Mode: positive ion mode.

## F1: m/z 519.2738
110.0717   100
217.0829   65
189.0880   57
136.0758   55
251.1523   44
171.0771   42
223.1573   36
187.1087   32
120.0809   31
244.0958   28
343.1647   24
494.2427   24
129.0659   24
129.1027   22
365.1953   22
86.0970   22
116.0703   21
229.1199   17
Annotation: Fragments with one fitting formula: 116.0703 C5H10NO2+. Eluted at 3.4 min.

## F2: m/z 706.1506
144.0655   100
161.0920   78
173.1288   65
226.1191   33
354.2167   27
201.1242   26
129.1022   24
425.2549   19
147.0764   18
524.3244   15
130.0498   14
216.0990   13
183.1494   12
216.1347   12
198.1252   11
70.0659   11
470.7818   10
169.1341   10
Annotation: Unknown. Eluted at 3.5 min.

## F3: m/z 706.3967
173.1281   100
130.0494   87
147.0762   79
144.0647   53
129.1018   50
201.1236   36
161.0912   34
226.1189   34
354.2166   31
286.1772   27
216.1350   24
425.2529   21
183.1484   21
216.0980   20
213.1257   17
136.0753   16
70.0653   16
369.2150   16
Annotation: Fragments with one fitting formula: 70.0653 C4H8N+. Eluted at 3.5 min.

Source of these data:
Organism: Mus musculus
MS platform: impact
Method: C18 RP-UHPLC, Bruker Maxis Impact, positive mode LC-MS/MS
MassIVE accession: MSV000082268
